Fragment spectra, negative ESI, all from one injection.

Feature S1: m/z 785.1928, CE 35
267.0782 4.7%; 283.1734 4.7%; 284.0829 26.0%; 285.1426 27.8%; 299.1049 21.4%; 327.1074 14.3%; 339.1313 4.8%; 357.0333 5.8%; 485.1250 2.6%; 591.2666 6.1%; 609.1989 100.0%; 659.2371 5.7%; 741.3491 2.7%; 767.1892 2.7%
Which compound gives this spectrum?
Best ion formula, uncertain: C37H37O19-. A better scan would help confirm this. Estimated probability 0.90. tR 37.5 min.
Peaks: 609.1989 = C32H33O12- loss of C5H4O7 | 339.1313 = C13H23O10- | 327.1074 = C15H19O8-

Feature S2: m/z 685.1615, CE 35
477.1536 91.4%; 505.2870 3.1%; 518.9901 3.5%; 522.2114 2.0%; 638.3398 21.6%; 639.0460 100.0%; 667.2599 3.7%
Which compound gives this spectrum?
Best ion formula, uncertain: C29H33O19-. A better scan would help confirm this. Much of the strong signal is not assigned to this ion. tR 37.9 min.

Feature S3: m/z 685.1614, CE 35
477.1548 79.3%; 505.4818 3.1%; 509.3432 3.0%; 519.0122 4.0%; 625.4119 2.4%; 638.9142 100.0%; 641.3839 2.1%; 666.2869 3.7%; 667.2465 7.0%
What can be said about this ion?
Best ion formula, uncertain: C29H33O19-. A better scan would help confirm this. Much of the strong signal is not assigned to this ion. tR 37.9 min.

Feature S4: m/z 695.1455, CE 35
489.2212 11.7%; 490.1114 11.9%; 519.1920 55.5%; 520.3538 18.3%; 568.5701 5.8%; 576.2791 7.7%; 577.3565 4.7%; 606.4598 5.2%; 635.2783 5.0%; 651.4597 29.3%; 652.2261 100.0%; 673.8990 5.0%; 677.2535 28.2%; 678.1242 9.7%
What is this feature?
Best ion formula, uncertain: C30H31O19-. A better scan would help confirm this. Much of the strong signal is not assigned to this ion. tR 38.3 min.

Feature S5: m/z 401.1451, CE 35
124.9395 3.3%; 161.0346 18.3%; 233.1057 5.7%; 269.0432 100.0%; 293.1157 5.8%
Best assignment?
The ion is C18H25O10-. A better scan would help confirm this. tR 38.0 min.

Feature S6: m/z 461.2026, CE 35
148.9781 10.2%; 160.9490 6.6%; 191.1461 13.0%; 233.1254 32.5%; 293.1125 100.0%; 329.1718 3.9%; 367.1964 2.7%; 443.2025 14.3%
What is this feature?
Best ion formula, uncertain: C21H33O11-. This ion alone may not settle the call. Much of the strong signal is not assigned to this ion. tR 38.0 min.

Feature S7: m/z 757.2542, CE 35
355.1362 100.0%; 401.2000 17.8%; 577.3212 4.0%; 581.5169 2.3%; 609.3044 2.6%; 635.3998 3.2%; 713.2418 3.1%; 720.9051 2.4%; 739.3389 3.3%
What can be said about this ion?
Best ion formula, uncertain: C34H45O19-. A better scan would help confirm this. tR 38.1 min.

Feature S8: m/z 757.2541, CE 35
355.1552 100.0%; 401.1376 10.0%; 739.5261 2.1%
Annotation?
Best ion formula, uncertain: C34H45O19-. Estimated probability 0.85. tR 38.2 min.
Peaks: 355.1552 = C21H23O5-

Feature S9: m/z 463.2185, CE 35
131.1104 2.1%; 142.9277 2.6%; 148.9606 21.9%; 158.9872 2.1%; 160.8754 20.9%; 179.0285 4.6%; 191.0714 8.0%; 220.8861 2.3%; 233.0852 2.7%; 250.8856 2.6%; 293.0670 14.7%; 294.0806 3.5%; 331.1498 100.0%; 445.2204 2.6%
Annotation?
Best ion formula, uncertain: C21H35O11-. A better scan would help confirm this. Much of the strong signal is not assigned to this ion. tR 38.3 min.

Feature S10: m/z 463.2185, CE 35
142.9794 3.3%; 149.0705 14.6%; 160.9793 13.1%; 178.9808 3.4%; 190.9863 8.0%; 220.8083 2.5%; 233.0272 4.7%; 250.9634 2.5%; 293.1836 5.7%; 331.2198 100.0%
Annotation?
Best ion formula, uncertain: C21H35O11-. A better scan would help confirm this. Much of the strong signal is not assigned to this ion. tR 38.4 min.

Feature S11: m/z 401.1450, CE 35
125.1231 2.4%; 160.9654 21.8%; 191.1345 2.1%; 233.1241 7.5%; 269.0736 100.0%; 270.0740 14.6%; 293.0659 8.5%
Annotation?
The ion is C18H25O10-. A better scan would help confirm this. Much of the strong signal is not assigned to this ion. tR 38.0 min.

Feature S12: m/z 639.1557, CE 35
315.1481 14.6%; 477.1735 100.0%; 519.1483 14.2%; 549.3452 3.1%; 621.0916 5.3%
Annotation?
Best ion formula, uncertain: C28H31O17-. A better scan would help confirm this. tR 37.8 min.

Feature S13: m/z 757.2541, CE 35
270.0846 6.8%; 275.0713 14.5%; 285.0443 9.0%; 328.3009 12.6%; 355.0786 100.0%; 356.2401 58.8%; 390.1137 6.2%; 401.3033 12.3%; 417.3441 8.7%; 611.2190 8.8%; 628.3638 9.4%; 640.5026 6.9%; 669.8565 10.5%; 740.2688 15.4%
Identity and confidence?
Best ion formula, uncertain: C34H45O19-. A better scan would help confirm this. tR 38.2 min.

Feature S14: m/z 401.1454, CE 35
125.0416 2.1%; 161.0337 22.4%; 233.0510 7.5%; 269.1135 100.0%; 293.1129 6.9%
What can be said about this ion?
The ion is C18H25O10-. A better scan would help confirm this. Much of the strong signal is not assigned to this ion. tR 37.9 min.

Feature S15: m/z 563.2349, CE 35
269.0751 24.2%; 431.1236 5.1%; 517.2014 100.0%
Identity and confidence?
Best ion formula, uncertain: C25H39O14-. A better scan would help confirm this. Much of the strong signal is not assigned to this ion. tR 38.4 min.

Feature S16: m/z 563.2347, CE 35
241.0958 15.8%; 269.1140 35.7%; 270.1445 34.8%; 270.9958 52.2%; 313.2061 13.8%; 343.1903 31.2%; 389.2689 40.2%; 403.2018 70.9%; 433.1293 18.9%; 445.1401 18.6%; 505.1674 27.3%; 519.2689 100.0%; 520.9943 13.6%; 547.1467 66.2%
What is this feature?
The ion is C25H39O14-. A better scan would help confirm this. Much of the strong signal is not assigned to this ion. tR 38.4 min.

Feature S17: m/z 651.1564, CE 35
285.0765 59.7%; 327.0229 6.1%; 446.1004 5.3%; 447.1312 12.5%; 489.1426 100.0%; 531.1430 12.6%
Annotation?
Best ion formula, uncertain: C29H31O17-. Estimated probability 0.70. tR 38.3 min.
Peaks: 489.1426 = C24H25O11- loss of C5H6O6 | 447.1312 = C22H23O10- | 285.0765 = C16H13O5-

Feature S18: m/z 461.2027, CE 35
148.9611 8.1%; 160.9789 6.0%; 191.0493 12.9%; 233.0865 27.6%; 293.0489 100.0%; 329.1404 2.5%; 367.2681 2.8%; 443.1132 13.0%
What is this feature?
Best ion formula, uncertain: C21H33O11-. This ion alone may not settle the call. tR 38.0 min.

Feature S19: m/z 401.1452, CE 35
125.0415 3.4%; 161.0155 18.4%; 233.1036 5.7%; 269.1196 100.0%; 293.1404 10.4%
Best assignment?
The ion is C18H25O10-. A better scan would help confirm this. Estimated probability 0.94. tR 38.0 min.
Peaks: 293.1404 = C16H21O5- loss of C2H4O5 | 269.1196 = C17H17O3- loss of CH8O7 | 233.1036 = C10H17O6- loss of C8H8O4

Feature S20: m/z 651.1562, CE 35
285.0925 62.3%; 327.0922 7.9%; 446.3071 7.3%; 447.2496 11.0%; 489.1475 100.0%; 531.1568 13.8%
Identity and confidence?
Best ion formula, uncertain: C29H31O17-. A better scan would help confirm this. tR 38.3 min.

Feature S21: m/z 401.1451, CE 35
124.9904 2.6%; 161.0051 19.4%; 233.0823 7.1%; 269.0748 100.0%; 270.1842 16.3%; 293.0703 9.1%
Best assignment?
The ion is C18H25O10-. A better scan would help confirm this. Much of the strong signal is not assigned to this ion. tR 38.0 min.

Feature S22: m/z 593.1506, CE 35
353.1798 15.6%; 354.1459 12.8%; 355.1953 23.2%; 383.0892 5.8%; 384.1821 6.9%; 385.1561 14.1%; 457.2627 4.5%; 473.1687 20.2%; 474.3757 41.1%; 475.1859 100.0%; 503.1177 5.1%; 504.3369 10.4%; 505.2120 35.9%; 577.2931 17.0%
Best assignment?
The ion is C27H29O15-. A better scan would help confirm this. Much of the strong signal is not assigned to this ion. tR 37.5 min.

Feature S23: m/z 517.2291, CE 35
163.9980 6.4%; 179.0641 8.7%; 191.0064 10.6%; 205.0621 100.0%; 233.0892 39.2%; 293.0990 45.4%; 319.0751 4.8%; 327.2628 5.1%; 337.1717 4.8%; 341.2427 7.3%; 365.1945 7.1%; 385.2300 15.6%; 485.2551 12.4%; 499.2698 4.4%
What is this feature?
Best ion formula, uncertain: C24H37O12-. This ion alone may not settle the call. Much of the strong signal is not assigned to this ion. tR 38.4 min.

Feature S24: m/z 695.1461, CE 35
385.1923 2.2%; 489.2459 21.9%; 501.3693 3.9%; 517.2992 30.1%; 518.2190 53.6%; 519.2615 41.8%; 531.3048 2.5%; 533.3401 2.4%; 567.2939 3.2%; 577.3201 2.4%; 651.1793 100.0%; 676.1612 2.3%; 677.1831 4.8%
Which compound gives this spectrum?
Best ion formula, uncertain: C30H31O19-. A better scan would help confirm this. Much of the strong signal is not assigned to this ion. tR 38.2 min.

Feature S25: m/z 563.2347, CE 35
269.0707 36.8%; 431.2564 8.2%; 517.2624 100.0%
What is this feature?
Best ion formula, uncertain: C25H39O14-. A better scan would help confirm this. Much of the strong signal is not assigned to this ion. tR 38.4 min.

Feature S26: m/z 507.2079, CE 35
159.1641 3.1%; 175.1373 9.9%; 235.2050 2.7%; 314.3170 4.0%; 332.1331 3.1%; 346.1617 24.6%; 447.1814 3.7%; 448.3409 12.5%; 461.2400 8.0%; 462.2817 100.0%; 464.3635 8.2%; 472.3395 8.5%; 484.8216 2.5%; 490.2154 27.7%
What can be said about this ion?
Best ion formula, uncertain: C22H35O13-. This ion alone may not settle the call. Much of the strong signal is not assigned to this ion. tR 37.6 min.

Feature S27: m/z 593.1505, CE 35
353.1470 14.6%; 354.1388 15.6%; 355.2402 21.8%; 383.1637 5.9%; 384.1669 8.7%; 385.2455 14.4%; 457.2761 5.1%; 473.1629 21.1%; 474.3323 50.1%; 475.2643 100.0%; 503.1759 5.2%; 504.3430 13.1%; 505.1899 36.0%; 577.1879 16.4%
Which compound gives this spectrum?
Best ion formula, uncertain: C27H29O15-. A better scan would help confirm this. Much of the strong signal is not assigned to this ion. tR 37.6 min.

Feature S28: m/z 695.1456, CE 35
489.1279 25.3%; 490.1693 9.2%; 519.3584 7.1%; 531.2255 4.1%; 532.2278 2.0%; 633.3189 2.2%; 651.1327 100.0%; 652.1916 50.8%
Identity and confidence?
Best ion formula, uncertain: C30H31O19-. A better scan would help confirm this. Much of the strong signal is not assigned to this ion. tR 38.4 min.

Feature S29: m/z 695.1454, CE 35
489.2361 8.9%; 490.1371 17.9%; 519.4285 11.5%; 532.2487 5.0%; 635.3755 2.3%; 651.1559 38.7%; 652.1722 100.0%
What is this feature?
Best ion formula, uncertain: C30H31O19-. Much of the strong signal is not assigned to this ion. tR 38.3 min.

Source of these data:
Listed for the study as a whole: Petroselinum crispum, blank sample
Instrument: LTQ-FT (Thermo Fisher Scientific)
This injection: tissue: shoot; treatment: greenhouse grown, 15N labeled; cultivar: Paramount; organism: Petroselinum crispum
Dataset: LC-MS analysis of parsley
